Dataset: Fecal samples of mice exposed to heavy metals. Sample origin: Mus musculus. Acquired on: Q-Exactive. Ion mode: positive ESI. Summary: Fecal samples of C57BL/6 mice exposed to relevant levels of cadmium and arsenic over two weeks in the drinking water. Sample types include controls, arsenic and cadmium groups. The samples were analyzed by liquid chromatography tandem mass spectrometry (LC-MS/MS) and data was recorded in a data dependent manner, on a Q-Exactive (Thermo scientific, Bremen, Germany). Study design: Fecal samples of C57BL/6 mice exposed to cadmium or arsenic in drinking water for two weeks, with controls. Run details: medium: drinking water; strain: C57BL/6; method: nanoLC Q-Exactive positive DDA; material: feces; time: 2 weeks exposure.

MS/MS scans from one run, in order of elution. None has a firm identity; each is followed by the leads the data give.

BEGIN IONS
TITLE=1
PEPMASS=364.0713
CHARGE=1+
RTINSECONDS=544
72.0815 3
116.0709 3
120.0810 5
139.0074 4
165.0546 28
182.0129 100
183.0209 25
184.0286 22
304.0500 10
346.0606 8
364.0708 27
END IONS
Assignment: Candidate ion formulas, none certain: C13H20NO7P2+ (score 0.36, explains 95%); C13H18NO9S+ (score 0.09, explains 95%). Precursor loses C2H4O2 to 304.0500. Small ions: 120.0810 C8H10N+.

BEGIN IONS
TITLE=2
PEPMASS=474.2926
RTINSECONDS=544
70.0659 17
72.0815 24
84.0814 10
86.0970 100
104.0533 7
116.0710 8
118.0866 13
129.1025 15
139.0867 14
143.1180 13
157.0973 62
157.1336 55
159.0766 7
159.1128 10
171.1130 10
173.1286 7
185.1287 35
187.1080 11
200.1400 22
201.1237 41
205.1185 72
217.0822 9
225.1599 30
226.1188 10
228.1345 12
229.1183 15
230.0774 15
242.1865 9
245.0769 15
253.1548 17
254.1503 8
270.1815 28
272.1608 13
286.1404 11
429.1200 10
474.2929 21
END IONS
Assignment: Ion C21H40N5O7+, likely [M+H]+ of C21H39N5O7; structure open.
Peak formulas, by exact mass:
  70.0659 C4H8N+
  72.0815 C4H10N+
  84.0814 C5H10N+
  86.0970 C5H12N+
  116.0710 C5H10NO2+
  118.0866 C5H12NO2+
  129.1025 C6H13N2O+
  139.0867 C7H11N2O+
  143.1180 C7H15N2O+
  157.0973 C7H13N2O2+
  157.1336 C8H17N2O+
  159.0766 C6H11N2O3+
  159.1128 C7H15N2O2+
  171.1130 C8H15N2O2+
  173.1286 C8H17N2O2+
  185.1287 C9H17N2O2+
  187.1080 C8H15N2O3+
  200.1400 C9H18N3O2+
  201.1237 C9H17N2O3+
  205.1185 C8H17N2O4+
  217.0822 C8H13N2O5+
  225.1599 C12H21N2O2+
  226.1188 C10H16N3O3+
  228.1345 C10H18N3O3+
  230.0774 C8H12N3O5+
  242.1865 C12H24N3O2+
  254.1503 C12H20N3O3+
  270.1815 C13H24N3O3+
  272.1608 C12H22N3O4+
  286.1404 C12H20N3O5+ (loss of C9H20N2O2)
  474.2929 precursor

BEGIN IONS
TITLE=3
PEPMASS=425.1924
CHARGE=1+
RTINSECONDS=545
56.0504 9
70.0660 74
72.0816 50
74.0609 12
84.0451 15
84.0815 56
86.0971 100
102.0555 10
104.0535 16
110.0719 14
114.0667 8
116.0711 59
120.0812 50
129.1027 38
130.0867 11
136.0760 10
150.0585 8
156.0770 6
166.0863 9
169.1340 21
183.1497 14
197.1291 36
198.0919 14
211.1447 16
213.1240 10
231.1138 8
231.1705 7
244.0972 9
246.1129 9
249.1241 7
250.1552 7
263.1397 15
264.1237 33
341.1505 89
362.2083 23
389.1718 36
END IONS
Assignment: Ion C20H29N2O8+, likely [M+H]+ of C20H28N2O8; structure open. Class: Carboxylic acids and derivatives.
Possible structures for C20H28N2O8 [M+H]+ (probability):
  12% O=C(CNC(Cc1ccccc1)C(=O)N1CCCC1C(=O)O)C(O)C(O)C(O)CO (in silico)
  4% O=C(O)C1CCCN1C(=O)C(Cc1ccccc1)NCC1(O)OC(CO)C(O)C1O (in silico)
  84% something else
Peak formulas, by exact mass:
  56.0504 C3H6N+
  70.0660 C4H8N+
  72.0816 C4H10N+
  74.0609 C3H8NO+
  84.0451 C4H6NO+
  84.0815 C5H10N+
  86.0971 C5H12N+
  102.0555 C4H8NO2+
  116.0711 C5H10NO2+
  120.0812 C8H10N+
  129.1027 C6H13N2O+
  130.0867 C6H12NO2+
  136.0760 C8H10NO+
  166.0863 C9H12NO2+
  169.1340 C9H17N2O+
  183.1497 C10H19N2O+
  197.1291 C10H17N2O2+
  198.0919 C13H12NO+
  211.1447 C11H19N2O2+
  213.1240 C10H17N2O3+
  231.1138 C13H15N2O2+ (loss of C7H14O6)
  231.1705 C11H23N2O3+ (loss of C9H6O5)
  244.0972 C14H14NO3+ (loss of C6H15NO5)
  246.1129 C14H16NO3+ (loss of C6H13NO5)
  249.1241 C13H17N2O3+ (loss of C7H12O5)
  263.1397 C14H19N2O3+ (loss of C6H10O5)
  264.1237 C14H18NO4+ (loss of C6H11NO4)
  341.1505 C19H21N2O4+ (loss of CH8O4)
  389.1718 C20H25N2O6+ (loss of 2 H2O)

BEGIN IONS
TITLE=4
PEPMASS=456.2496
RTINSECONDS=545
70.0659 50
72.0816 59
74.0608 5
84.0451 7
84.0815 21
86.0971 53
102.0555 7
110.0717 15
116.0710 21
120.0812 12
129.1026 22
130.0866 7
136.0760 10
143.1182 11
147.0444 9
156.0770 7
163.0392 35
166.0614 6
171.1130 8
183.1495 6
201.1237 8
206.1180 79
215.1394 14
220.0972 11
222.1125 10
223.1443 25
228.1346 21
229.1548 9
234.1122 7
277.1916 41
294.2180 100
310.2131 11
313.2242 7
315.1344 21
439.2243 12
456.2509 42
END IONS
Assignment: Ion C25H34N3O5+, likely [M+H]+ of C25H33N3O5; structure open.
Possible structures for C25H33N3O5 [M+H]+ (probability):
  6% O=C(C=Cc1ccc(O)c(O)c1)NCCCNCCCCNC(=O)CCc1ccc(O)cc1 (in silico)
  4% NCCCCN(CCCNC(=O)CCc1ccc(O)cc1)C(=O)C=Cc1ccc(O)c(O)c1 (in silico)
  90% something else
Peak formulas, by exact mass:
  70.0659 C4H8N+
  72.0816 C4H10N+
  74.0608 C3H8NO+
  84.0451 C4H6NO+
  84.0815 C5H10N+
  86.0971 C5H12N+
  102.0555 C4H8NO2+
  110.0717 C5H8N3+
  116.0710 C5H10NO2+
  120.0812 C8H10N+
  129.1026 C6H13N2O+
  130.0866 C6H12NO2+
  136.0760 C8H10NO+
  143.1182 C7H15N2O+
  147.0444 C9H7O2+
  156.0770 C6H10N3O2+
  163.0392 C9H7O3+
  166.0614 C7H8N3O2+
  171.1130 C8H15N2O2+
  183.1495 C10H19N2O+
  201.1237 C9H17N2O3+
  206.1180 C12H16NO2+
  215.1394 C10H19N2O3+
  220.0972 C12H14NO3+
  222.1125 C12H16NO3+
  223.1443 C12H19N2O2+
  228.1346 C10H18N3O3+
  229.1548 C11H21N2O3+
  277.1916 C16H25N2O2+ (loss of C9H9NO3)
  294.2180 C16H28N3O2+ (loss of C9H6O3)
  310.2131 C16H28N3O3+ (loss of C9H6O2)
  315.1344 C17H19N2O4+ (loss of C8H15NO)
  439.2243 C25H31N2O5+ (loss of NH3)
  456.2509 precursor

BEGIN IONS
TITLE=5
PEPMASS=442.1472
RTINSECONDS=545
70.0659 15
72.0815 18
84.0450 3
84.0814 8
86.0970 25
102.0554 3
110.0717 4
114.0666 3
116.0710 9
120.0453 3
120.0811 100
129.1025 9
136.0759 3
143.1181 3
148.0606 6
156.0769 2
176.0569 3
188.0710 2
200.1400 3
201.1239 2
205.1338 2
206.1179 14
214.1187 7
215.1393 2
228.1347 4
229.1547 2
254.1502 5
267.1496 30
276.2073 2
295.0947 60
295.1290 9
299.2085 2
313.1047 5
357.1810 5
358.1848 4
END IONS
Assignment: Likely folic acid, Nc1nc(=O)c2nc(CNc3ccc(C(=O)NC(CCC(=O)O)C(=O)O)cc3)cnc2[nH]1 or a close isomer (C19H19N7O6, [M+H]+).
Possible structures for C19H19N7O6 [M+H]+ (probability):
  26% folic acid, Nc1nc(=O)c2nc(CNc3ccc(C(=O)NC(CCC(=O)O)C(=O)O)cc3)cnc2[nH]1
  74% something else
Peak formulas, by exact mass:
  70.0659 C4H8N+
  72.0815 C4H10N+
  84.0814 C5H10N+
  86.0970 C5H12N+
  110.0717 C5H8N3+
  116.0710 C5H10NO2+
  120.0811 C8H10N+
  129.1025 C6H13N2O+
  148.0606 C5H10NO4+
  206.1179 C12H16NO2+
  313.1047 C14H13N6O3+ (loss of C5H7NO3)

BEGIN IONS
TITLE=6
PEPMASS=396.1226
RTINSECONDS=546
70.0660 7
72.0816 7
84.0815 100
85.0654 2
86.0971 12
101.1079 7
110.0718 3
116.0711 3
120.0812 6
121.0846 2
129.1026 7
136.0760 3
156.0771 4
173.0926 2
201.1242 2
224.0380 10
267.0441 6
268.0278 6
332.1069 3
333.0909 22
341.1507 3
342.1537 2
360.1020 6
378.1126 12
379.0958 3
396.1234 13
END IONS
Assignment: Tentative composition C17H22N3O6S+.
Peak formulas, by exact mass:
  70.0660 C4H8N+
  72.0816 C4H10N+
  84.0815 C5H10N+
  86.0971 C5H12N+
  101.1079 C5H13N2+
  120.0812 C8H10N+
  129.1026 C6H13N2O+
  224.0380 C10H10NO3S+ (loss of C7H12N2O3)
  267.0441 C11H11N2O4S+ (loss of C6H11NO2)
  268.0278 C11H10NO5S+ (loss of C6H12N2O)
  333.0909 C16H17N2O4S+ (loss of CH5NO2)
  360.1020 C17H18N3O4S+ (loss of 2 H2O)
  378.1126 C17H20N3O5S+ (loss of H2O)
  396.1234 precursor

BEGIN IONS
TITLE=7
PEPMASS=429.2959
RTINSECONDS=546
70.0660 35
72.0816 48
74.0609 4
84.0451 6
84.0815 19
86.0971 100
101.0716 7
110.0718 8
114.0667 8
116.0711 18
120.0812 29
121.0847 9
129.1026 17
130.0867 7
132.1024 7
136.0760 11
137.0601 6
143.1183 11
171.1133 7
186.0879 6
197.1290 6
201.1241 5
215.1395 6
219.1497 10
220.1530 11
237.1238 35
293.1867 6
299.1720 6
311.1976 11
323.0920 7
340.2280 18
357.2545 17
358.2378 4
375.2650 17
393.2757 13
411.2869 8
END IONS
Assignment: Ion C22H41N2O6+, likely [M+H]+ of C22H40N2O6; structure open.
Peak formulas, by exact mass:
  70.0660 C4H8N+
  72.0816 C4H10N+
  74.0609 C3H8NO+
  84.0451 C4H6NO+
  84.0815 C5H10N+
  86.0971 C5H12N+
  101.0716 C4H9N2O+
  116.0711 C5H10NO2+
  120.0812 C8H10N+
  129.1026 C6H13N2O+
  130.0867 C6H12NO2+
  132.1024 C6H14NO2+
  136.0760 C8H10NO+
  137.0601 C8H9O2+
  143.1183 C7H15N2O+
  171.1133 C8H15N2O2+
  197.1290 C10H17N2O2+
  201.1241 C9H17N2O3+
  215.1395 C10H19N2O3+
  219.1497 C13H19N2O+
  311.1976 C16H27N2O4+ (loss of C6H14O2)
  340.2280 C22H30NO2+ (loss of H11NO4)
  357.2545 C22H33N2O2+ (loss of H8O4)
  358.2378 C22H32NO3+ (loss of H9NO3)
  375.2650 C22H35N2O3+ (loss of 3 H2O)
  393.2757 C22H37N2O4+ (loss of 2 H2O)
  411.2869 C22H39N2O5+ (loss of H2O)

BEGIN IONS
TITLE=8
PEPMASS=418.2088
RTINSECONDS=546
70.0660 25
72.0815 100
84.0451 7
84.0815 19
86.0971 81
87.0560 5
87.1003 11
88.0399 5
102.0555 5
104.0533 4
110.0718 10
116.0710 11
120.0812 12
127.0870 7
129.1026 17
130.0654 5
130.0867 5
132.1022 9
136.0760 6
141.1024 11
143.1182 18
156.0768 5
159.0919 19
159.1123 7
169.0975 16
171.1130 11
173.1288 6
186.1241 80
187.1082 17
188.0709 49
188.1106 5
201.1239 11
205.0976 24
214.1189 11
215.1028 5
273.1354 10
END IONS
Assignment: Tentatively CC(C)C(NC(=O)C(N)CC(N)=O)C(=O)NC(Cc1c[nH]c2ccccc12)C(=O)O or a related isomer (C20H27N5O5, [M+H]+).
Possible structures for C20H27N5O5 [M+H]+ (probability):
  48% CC(C)C(NC(=O)C(N)CC(N)=O)C(=O)NC(Cc1c[nH]c2ccccc12)C(=O)O
  52% something else
Peak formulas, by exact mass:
  70.0660 C4H8N+
  72.0815 C4H10N+
  84.0451 C4H6NO+
  84.0815 C5H10N+
  86.0971 C5H12N+
  87.0560 C3H7N2O+
  88.0399 C3H6NO2+
  102.0555 C4H8NO2+
  110.0718 C5H8N3+
  116.0710 C5H10NO2+
  120.0812 C8H10N+
  127.0870 C6H11N2O+
  129.1026 C6H13N2O+
  130.0654 C9H8N+
  130.0867 C6H12NO2+
  132.1022 C6H14NO2+
  136.0760 C8H10NO+
  141.1024 C7H13N2O+
  143.1182 C7H15N2O+
  156.0768 C6H10N3O2+
  159.0919 C10H11N2+
  169.0975 C8H13N2O2+
  171.1130 C8H15N2O2+
  173.1288 C8H17N2O2+
  186.1241 C8H16N3O2+
  187.1082 C8H15N2O3+
  188.0709 C11H10NO2+
  201.1239 C9H17N2O3+
  205.0976 C11H13N2O2+
  214.1189 C9H16N3O3+
  215.1028 C9H15N2O4+
  273.1354 C14H17N4O2+ (loss of C6H11NO3)

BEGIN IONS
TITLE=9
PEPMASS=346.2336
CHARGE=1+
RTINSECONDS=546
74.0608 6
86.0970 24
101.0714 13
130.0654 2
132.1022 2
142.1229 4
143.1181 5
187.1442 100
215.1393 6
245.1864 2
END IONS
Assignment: Tentatively Thr-Ile-Leu, CCC(C)C(NC(=O)C(N)C(C)O)C(=O)NC(CC(C)C)C(=O)O or a related isomer (C16H31N3O5, [M+H]+).
Possible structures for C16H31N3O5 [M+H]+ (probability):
  7% Thr-Ile-Leu, CCC(C)C(NC(=O)C(N)C(C)O)C(=O)NC(CC(C)C)C(=O)O
  5% Thr-Ile-Ile, CCC(C)C(NC(=O)C(NC(=O)C(N)C(C)O)C(C)CC)C(=O)O
  5% Thr-Leu-Leu, CC(C)CC(NC(=O)C(CC(C)C)NC(=O)C(N)C(C)O)C(=O)O
  4% Thr-Leu-Ile, CCC(C)C(NC(=O)C(CC(C)C)NC(=O)C(N)C(C)O)C(=O)O
  79% something else
Peak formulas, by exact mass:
  74.0608 C3H8NO+
  86.0970 C5H12N+
  101.0714 C4H9N2O+
  143.1181 C7H15N2O+
  187.1442 C9H19N2O2+ (loss of C7H13NO3)
  215.1393 C10H19N2O3+ (loss of C6H13NO2)

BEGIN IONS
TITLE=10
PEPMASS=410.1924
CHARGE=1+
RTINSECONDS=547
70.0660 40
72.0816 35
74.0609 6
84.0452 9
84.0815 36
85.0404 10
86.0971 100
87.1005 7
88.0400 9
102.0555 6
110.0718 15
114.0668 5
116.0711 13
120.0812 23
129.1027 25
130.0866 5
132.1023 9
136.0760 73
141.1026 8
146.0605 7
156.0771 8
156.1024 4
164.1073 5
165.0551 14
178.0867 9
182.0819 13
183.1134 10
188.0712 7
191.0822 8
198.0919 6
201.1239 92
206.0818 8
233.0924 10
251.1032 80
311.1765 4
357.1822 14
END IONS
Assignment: Tentatively Asp-Leu-Tyr, CC(C)CC(NC(=O)C(N)CC(=O)O)C(=O)NC(Cc1ccc(O)cc1)C(=O)O or a related isomer (C19H27N3O7, [M+H]+).
Peak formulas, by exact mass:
  70.0660 C4H8N+
  72.0816 C4H10N+
  74.0609 C3H8NO+
  84.0452 C4H6NO+
  84.0815 C5H10N+
  85.0404 C3H5N2O+
  86.0971 C5H12N+
  88.0400 C3H6NO2+
  102.0555 C4H8NO2+
  110.0718 C5H8N3+
  114.0668 C4H8N3O+
  116.0711 C5H10NO2+
  120.0812 C8H10N+
  129.1027 C6H13N2O+
  130.0866 C6H12NO2+
  132.1023 C6H14NO2+
  136.0760 C8H10NO+
  141.1026 C7H13N2O+
  146.0605 C9H8NO+
  156.0771 C6H10N3O2+
  156.1024 C8H14NO2+
  164.1073 C10H14NO+
  165.0551 C9H9O3+
  178.0867 C10H12NO2+
  182.0819 C9H12NO3+
  183.1134 C9H15N2O2+
  188.0712 C11H10NO2+
  191.0822 C10H11N2O2+
  198.0919 C13H12NO+
  201.1239 C9H17N2O3+
  206.0818 C11H12NO3+
  233.0924 C12H13N2O3+ (loss of C7H15NO4)
  251.1032 C12H15N2O4+ (loss of C7H13NO3)

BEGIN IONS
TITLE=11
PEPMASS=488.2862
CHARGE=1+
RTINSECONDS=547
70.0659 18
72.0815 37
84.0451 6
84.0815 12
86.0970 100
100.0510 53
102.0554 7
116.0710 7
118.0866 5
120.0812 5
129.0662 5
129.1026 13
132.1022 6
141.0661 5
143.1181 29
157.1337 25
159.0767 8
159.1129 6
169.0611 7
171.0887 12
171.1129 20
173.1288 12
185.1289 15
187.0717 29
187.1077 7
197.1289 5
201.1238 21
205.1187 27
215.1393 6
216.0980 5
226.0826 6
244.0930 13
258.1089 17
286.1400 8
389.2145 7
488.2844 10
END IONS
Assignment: Small ions: 169.0611 C7H9N2O3+, 159.0767 C6H11N2O3+, 141.0661 C6H9N2O2+, 129.0662 C5H9N2O2+, 118.0866 C5H12NO2+, 116.0710 C5H10NO2+, 102.0554 C4H8NO2+, 100.0510 C3H6N3O+, 86.0970 C5H12N+, 84.0815 C5H10N+, 84.0451 C4H6NO+, 72.0815 C4H10N+, 70.0659 C4H8N+. Often a marker: 86.0970 (leucine or isoleucine immonium), 70.0659 (proline immonium); isomers are possible.

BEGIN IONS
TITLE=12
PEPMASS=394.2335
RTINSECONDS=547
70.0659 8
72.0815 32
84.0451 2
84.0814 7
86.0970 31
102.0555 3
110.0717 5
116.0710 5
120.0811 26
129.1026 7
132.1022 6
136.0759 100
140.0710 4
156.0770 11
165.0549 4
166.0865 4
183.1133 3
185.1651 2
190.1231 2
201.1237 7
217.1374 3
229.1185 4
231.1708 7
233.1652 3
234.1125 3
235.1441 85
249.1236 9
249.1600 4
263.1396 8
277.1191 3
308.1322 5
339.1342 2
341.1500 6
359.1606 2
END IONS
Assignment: Ion C20H32N3O5+, likely [M+H]+ of C20H31N3O5; structure open.
Possible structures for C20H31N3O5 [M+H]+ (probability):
  7% Tyr-Val-Leu, CC(C)CC(NC(=O)C(NC(=O)C(N)Cc1ccc(O)cc1)C(C)C)C(=O)O
  3% Val-Tyr-Ile, CCC(C)C(NC(=O)C(Cc1ccc(O)cc1)NC(=O)C(N)C(C)C)C(=O)O
  90% something else
Peak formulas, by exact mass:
  70.0659 C4H8N+
  72.0815 C4H10N+
  84.0814 C5H10N+
  86.0970 C5H12N+
  110.0717 C5H8N3+
  116.0710 C5H10NO2+
  120.0811 C8H10N+
  129.1026 C6H13N2O+
  132.1022 C6H14NO2+
  136.0759 C8H10NO+
  156.0770 C6H10N3O2+
  201.1237 C9H17N2O3+ (loss of C11H15NO2)
  229.1185 C10H17N2O4+ (loss of C10H15NO)
  231.1708 C11H23N2O3+ (loss of C9H9NO2)
  235.1441 C13H19N2O2+ (loss of C7H13NO3)
  249.1236 C13H17N2O3+ (loss of C7H15NO2)
  249.1600 C14H21N2O2+ (loss of C6H11NO3)
  263.1396 C14H19N2O3+ (loss of C6H13NO2)

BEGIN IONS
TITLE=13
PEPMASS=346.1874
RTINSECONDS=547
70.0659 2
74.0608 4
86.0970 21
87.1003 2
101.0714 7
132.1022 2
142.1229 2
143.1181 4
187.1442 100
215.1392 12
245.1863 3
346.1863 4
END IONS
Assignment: Ion C17H24N5O3+, likely [M+H]+ of C17H23N5O3; structure open. A better scan would help confirm this.
Possible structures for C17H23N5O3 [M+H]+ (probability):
  13% N=C(N)NCCCC(NC(=O)CCc1c[nH]c2ccccc12)C(=O)O (in silico)
  87% something else
Peak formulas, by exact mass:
  86.0970 C5H12N+
  101.0714 C4H9N2O+
  187.1442 C9H19N2O2+ (loss of C8H5N3O)
  215.1392 C10H19N2O3+ (loss of C7H5N3)
  346.1863 precursor

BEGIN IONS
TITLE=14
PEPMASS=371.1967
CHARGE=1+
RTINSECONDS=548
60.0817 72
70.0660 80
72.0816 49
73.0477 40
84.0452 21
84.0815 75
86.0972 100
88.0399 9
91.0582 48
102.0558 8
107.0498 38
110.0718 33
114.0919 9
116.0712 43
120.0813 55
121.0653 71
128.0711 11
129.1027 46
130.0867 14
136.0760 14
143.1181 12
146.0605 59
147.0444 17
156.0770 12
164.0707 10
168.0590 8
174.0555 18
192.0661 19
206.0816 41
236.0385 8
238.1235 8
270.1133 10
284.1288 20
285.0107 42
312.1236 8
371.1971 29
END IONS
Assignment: Ion C21H27N2O4+, likely [M]+ of C21H27N2O4; structure open.
Possible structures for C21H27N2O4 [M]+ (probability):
  22% C[N+](C)(C)C(Cc1ccc(O)cc1)C(=O)NC(Cc1ccccc1)C(=O)O (in silico)
  78% something else
Peak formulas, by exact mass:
  60.0817 C3H10N+
  70.0660 C4H8N+
  72.0816 C4H10N+
  84.0452 C4H6NO+
  84.0815 C5H10N+
  86.0972 C5H12N+
  88.0399 C3H6NO2+
  102.0558 C4H8NO2+
  107.0498 C7H7O+
  114.0919 C6H12NO+
  116.0712 C5H10NO2+
  120.0813 C8H10N+
  121.0653 C8H9O+
  128.0711 C6H10NO2+
  129.1027 C6H13N2O+
  130.0867 C6H12NO2+
  136.0760 C8H10NO+
  143.1181 C7H15N2O+
  146.0605 C9H8NO+
  147.0444 C9H7O2+
  164.0707 C9H10NO2+
  174.0555 C10H8NO2+ (loss of C11H19NO2)
  192.0661 C10H10NO3+ (loss of C11H17NO)
  206.0816 C11H12NO3+ (loss of C10H15NO)
  238.1235 C16H16NO+ (loss of C5H11NO3)
  270.1133 C16H16NO3+ (loss of C5H11NO)
  284.1288 C17H18NO3+ (loss of C4H9NO)
  312.1236 C18H18NO4+ (loss of C3H9N)
  371.1971 precursor

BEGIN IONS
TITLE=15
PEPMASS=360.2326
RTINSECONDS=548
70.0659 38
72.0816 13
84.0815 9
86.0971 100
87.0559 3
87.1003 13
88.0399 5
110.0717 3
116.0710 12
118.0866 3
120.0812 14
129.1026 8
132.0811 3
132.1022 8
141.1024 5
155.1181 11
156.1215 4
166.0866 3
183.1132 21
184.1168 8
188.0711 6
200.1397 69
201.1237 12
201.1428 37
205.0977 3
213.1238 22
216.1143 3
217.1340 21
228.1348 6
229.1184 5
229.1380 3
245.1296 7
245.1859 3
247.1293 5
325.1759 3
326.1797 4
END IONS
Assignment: Small ions: 120.0812 C8H10N+, 116.0710 C5H10NO2+, 86.0971 C5H12N+, 84.0815 C5H10N+, 72.0816 C4H10N+, 70.0659 C4H8N+. Often a marker: 86.0971 (leucine or isoleucine immonium), 70.0659 (proline immonium); isomers are possible.
